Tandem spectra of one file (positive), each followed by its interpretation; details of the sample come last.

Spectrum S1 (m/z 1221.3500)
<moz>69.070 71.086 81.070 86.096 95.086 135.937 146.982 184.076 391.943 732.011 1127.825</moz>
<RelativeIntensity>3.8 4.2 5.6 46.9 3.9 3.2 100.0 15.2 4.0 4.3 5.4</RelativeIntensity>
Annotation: Reads as siloxane background ion. This scan alone may not settle the call. tR 7.1 min.

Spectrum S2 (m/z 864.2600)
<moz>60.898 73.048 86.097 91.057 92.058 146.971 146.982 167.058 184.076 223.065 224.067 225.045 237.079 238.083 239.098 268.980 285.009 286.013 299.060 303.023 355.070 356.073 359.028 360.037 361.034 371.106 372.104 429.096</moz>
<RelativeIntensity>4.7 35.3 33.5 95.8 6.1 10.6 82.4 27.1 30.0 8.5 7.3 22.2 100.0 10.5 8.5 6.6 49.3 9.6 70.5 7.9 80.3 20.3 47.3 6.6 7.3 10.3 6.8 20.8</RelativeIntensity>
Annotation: Reads as siloxane background ion. tR 7.2 min.

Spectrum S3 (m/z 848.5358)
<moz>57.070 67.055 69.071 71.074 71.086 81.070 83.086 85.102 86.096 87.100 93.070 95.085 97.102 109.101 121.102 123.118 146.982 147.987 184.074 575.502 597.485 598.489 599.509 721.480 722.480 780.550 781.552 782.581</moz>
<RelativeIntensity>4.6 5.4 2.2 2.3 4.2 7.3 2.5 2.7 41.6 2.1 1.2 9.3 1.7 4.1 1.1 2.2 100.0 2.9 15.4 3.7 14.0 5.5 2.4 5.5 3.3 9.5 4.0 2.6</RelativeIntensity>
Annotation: Best ion formula, uncertain: C45H80NNaO10P+. Another ion of the same compound would help confirm this. tR 7.2 min.
Peak formulas, by exact mass: m/z 57.070 C4H9+; m/z 67.055 C5H7+; m/z 71.086 C5H11+; m/z 81.070 C6H9+; m/z 86.096 C5H12N+; m/z 95.085 C7H11+; m/z 109.101 C8H13+; m/z 146.982 C2H5NaO4P+

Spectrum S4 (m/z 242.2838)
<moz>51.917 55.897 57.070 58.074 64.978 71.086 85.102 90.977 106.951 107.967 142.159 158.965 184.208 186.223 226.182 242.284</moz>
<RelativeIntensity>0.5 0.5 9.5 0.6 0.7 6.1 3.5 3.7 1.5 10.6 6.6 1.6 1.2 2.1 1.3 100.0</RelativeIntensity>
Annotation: Composition C16H36N+; not identified further. Class: Organonitrogen compounds. tR 7.2 min.
Peak formulas, by exact mass: m/z 57.070 C4H9+ loss of C12H27N; m/z 71.086 C5H11+ loss of C11H25N; m/z 85.102 C6H13+ loss of C10H23N; m/z 142.159 C9H20N+ loss of C7H16; m/z 242.284 C16H36N+ precursor

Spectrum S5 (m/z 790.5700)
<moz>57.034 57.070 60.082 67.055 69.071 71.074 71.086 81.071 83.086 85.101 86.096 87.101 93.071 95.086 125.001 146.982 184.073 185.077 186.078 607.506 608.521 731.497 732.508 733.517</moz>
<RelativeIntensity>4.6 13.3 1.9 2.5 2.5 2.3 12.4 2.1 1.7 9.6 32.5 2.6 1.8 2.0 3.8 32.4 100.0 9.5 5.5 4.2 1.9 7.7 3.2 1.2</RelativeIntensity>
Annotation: Best ion formula, uncertain: C44H82NNaO7P+. Class: Glycerophospholipids. tR 7.2 min.
Peak formulas, by exact mass: m/z 57.034 C3H5O+; m/z 57.070 C4H9+; m/z 71.086 C5H11+; m/z 85.101 C6H13+; m/z 86.096 C5H12N+; m/z 146.982 C2H5NaO4P+; m/z 731.497 C41H73NaO7P+ loss of C3H9N

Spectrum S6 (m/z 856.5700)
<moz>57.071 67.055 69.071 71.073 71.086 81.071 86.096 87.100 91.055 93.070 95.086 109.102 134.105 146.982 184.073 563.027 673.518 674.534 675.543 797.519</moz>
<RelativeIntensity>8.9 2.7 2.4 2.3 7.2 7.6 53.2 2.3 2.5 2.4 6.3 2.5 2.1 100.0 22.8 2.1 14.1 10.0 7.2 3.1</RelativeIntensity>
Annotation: Formula: undetermined. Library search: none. tR 7.2 min.

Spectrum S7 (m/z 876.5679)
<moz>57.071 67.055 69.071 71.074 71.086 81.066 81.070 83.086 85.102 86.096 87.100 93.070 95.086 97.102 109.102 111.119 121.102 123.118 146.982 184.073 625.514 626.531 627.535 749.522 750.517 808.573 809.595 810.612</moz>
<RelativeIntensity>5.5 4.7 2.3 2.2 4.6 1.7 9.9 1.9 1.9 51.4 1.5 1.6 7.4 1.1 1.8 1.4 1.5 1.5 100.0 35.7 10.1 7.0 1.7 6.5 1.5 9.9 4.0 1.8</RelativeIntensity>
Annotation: Formula: undetermined. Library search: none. tR 7.2 min.

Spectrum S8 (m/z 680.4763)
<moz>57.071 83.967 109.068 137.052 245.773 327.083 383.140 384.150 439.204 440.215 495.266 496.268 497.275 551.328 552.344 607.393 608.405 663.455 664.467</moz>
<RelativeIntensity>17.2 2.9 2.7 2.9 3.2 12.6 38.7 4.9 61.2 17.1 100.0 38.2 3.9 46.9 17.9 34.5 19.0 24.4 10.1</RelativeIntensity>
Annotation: Likely Tris(2,4-di-tert-butylphenyl)phosphate, CC(C)(C)c1ccc(OP(=O)(Oc2ccc(C(C)(C)C)cc2C(C)(C)C)Oc2ccc(C(C)(C)C)cc2C(C)(C)C)c(C(C)(C)C)c1 (C42H63O4P, [M+NH4]+). Class: Organic phosphoric acids and derivatives. tR 7.2 min.
Possible structures for C42H63O4P [M+NH4]+ (probability): Tris(2,4-di-tert-butylphenyl)phosphate, CC(C)(C)c1ccc(OP(=O)(Oc2ccc(C(C)(C)C)cc2C(C)(C)C)Oc2ccc(C(C)(C)C)cc2C(C)(C)C)c(C(C)(C)C)c1, p=0.84; not listed, p=0.16
Peak formulas, by exact mass: m/z 57.071 C4H9+ (piece *C(C)(C)C); m/z 383.140 C22H24O4P+; m/z 439.204 C26H32O4P+; m/z 495.266 C30H40O4P+ loss of C12H27N; m/z 551.328 C34H48O4P+ loss of C8H19N; m/z 607.393 C38H56O4P+ loss of C4H11N; m/z 663.455 C42H64O4P+ loss of NH3

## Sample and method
Instrument: Q Exactive
Preparation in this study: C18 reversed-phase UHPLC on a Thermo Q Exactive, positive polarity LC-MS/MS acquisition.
Run details: run type: pooled QC; method: C18 RP-UHPLC, positive mode, Q Exactive
Project: ONR HumanStudy
Keywords: Sleep
